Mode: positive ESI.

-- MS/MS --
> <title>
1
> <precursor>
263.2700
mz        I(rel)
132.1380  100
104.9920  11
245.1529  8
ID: Ion formula probably C14H35N2O2+. Estimated probability 0.74. RT = 13.9 min.
Fragment ions: 132.1380: C7H18NO+ (C7H17NO lost)

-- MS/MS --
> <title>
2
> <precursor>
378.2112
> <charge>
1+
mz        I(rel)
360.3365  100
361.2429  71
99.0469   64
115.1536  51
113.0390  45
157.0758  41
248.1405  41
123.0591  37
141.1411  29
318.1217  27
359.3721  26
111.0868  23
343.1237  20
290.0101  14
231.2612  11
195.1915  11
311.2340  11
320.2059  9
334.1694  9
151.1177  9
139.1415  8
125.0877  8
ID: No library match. No confident formula. Small ions: 157.0758 C10H9N2+, 113.0390 C9H5+. RT = 14.4 min

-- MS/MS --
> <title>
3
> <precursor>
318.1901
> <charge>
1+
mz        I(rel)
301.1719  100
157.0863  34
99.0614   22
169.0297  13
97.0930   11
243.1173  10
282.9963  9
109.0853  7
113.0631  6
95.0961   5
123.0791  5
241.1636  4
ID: The ion is C15H28NO6+. A better scan would help confirm this. Some main peaks are unassigned, so the spectrum may be mixed. RT = 14.2 min

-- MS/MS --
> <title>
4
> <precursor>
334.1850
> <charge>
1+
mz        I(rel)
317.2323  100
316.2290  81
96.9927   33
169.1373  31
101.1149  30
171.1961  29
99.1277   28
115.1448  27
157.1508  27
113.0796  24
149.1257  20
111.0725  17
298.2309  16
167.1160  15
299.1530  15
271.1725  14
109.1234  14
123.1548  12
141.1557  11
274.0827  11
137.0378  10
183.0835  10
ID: Ion formula probably C15H28NO7+. A better scan would help confirm this. RT = 13.9 min

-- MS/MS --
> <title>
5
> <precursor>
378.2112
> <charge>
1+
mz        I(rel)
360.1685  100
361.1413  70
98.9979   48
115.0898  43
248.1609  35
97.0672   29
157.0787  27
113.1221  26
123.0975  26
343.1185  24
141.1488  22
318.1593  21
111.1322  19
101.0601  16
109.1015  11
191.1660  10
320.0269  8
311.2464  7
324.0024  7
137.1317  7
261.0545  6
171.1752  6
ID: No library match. No confident formula. Small ions: 171.1752 C11H23O+, 109.1015 C8H13+. RT = 13.9 min

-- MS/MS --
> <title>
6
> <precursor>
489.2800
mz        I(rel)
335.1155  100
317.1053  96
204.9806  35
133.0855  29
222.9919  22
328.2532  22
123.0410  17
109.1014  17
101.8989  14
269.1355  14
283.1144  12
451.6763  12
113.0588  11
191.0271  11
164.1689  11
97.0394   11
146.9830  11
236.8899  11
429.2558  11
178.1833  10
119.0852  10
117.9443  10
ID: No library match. No confident formula. Small ions: 119.0852 C9H11+, 109.1014 C8H13+, 97.0394 C4H5N2O+. RT = 14.0 min

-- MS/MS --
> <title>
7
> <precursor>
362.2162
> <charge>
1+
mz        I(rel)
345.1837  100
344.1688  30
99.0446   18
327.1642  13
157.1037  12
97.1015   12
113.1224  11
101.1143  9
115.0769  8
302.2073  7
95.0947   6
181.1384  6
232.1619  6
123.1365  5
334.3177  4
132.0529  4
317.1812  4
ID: The ion is C17H32NO7+. A better scan would help confirm this. RT = 14.4 min

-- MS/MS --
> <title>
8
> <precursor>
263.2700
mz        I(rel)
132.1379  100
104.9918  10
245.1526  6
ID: Ion formula probably C14H35N2O2+. Estimated probability 0.74. RT = 14.4 min.
Fragment ions: 132.1379: C7H18NO+ (C7H17NO lost)

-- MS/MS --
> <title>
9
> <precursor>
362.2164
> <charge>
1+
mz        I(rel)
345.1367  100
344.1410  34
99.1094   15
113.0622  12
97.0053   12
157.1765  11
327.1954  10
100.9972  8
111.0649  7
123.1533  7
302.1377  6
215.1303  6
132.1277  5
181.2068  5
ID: The ion is C17H32NO7+. A better scan would help confirm this. RT = 14.1 min

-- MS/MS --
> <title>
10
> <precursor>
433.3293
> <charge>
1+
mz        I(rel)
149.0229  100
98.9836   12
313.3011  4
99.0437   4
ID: Ion C27H45O4+, likely [M+H]+ of C27H44O4; structure open. A better scan would help confirm this. Estimated probability 0.72. RT = 14.3 min.
Fragment ions: 99.0437: C5H7O2+ | 149.0229: C8H5O3+

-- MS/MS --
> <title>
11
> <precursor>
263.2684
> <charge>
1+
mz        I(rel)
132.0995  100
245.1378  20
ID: Ion formula probably C14H35N2O2+. A better scan would help confirm this. Some main peaks are unassigned, so the spectrum may be mixed. RT = 14.3 min

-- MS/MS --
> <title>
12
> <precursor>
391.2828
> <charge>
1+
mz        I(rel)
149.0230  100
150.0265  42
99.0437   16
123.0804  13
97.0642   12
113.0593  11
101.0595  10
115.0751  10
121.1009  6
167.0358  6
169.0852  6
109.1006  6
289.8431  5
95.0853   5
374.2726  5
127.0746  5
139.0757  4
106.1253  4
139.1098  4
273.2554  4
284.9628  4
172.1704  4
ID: Ion C24H39O4+, likely [M+H]+ of C24H38O4; structure open. Estimated probability 0.85. RT = 14.3 min.
Fragment ions: 95.0853: C7H11+ | 97.0642: C6H9O+ | 99.0437: C5H7O2+ | 101.0595: C5H9O2+ | 109.1006: C8H13+ | 113.0593: C6H9O2+ | 115.0751: C6H11O2+ | 121.1009: C9H13+ | 123.0804: C8H11O+ | 127.0746: C7H11O2+ | 139.0757: C8H11O2+ | 149.0230: C8H5O3+ | 169.0852: C9H13O3+
Chance of each structure for C24H38O4 [M+H]+: bis[(2E)-3,7-dimethylocta-2,6-dienyl] butanedioate, CC(C)=CCCC(C)=CCOC(=O)CCC(=O)OCC=C(C)CCC=C(C)C 0.07 | Dioctyl Phthalate, CCCCCCCCOC(=O)c1ccccc1C(=O)OCCCCCCCC 0.06 | CC(C)=CCCC(C)=CCCC(C)=CCCC(C)=CCOC(=O)CCC(=O)O 0.05 | 2-hexadecoxycarbonylbenzoic acid, CCCCCCCCCCCCCCCCOC(=O)c1ccccc1C(=O)O 0.03 | none of these 0.79

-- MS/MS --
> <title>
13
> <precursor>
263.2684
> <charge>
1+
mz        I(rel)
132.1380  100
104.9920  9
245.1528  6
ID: Ion formula probably C14H35N2O2+. Estimated probability 0.74. RT = 14.3 min.
Fragment ions: 132.1380: C7H18NO+ (C7H17NO lost)

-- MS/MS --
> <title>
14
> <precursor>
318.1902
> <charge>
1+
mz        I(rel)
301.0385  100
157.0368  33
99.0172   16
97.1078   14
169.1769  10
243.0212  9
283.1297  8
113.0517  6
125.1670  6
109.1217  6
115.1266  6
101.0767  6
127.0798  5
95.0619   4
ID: The ion is C15H28NO6+. A better scan would help confirm this. Some main peaks are unassigned, so the spectrum may be mixed. RT = 13.9 min

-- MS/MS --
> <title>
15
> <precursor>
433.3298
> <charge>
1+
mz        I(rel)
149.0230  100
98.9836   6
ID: Ion formula probably C27H45O4+. Estimated probability 0.87. RT = 14.4 min.
Fragment ions: 149.0230: C8H5O3+

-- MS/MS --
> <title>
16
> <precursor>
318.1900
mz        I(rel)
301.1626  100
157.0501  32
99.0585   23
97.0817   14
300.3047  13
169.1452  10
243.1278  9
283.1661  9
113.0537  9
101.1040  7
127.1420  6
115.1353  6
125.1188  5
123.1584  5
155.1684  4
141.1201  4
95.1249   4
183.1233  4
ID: Ion formula probably C15H28NO6+. A better scan would help confirm this. Estimated probability 0.80. RT = 14.4 min.
Fragment ions: 157.0501: C7H9O4+ (C8H19NO2 lost) | 301.1626: C15H25O6+ (NH3 lost)

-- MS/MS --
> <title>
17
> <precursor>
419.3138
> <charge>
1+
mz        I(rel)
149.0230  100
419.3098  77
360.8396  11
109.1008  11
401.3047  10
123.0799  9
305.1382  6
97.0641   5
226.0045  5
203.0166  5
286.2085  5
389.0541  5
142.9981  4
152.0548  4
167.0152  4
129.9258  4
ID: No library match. No confident formula. Neutral losses: H2O to 401.3047. Small ions: 109.1008 C8H13+. RT = 14.0 min

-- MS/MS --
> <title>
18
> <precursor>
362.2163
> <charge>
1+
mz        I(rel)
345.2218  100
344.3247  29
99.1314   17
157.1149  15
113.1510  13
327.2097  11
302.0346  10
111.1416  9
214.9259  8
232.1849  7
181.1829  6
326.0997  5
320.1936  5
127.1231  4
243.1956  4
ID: The ion is C17H32NO7+. A better scan would help confirm this. RT = 13.9 min

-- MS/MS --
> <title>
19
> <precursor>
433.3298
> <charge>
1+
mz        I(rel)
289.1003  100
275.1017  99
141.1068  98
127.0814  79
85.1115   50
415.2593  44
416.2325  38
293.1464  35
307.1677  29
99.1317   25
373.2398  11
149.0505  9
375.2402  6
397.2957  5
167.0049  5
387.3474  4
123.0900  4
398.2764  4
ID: Ion formula probably C27H45O4+. A better scan would help confirm this. Some main peaks are unassigned, so the spectrum may be mixed. RT = 14.4 min

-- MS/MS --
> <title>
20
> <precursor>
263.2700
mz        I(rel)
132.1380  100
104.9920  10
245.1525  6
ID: Ion formula probably C14H35N2O2+. Estimated probability 0.74. RT = 14.1 min.
Fragment ions: 132.1380: C7H18NO+ (C7H17NO lost)

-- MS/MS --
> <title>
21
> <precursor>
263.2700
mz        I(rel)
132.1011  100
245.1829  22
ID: Ion formula probably C14H35N2O2+. A better scan would help confirm this. Estimated probability 0.73. RT = 14.0 min.
Fragment ions: 132.1011: C6H14NO2+ (C8H21N lost)

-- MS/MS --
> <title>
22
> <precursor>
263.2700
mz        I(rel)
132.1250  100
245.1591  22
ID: Ion formula probably C14H35N2O2+. A better scan would help confirm this. Estimated probability 0.73. RT = 14.1 min

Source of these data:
Mass spectrometer: LTQ Velos ETD
Study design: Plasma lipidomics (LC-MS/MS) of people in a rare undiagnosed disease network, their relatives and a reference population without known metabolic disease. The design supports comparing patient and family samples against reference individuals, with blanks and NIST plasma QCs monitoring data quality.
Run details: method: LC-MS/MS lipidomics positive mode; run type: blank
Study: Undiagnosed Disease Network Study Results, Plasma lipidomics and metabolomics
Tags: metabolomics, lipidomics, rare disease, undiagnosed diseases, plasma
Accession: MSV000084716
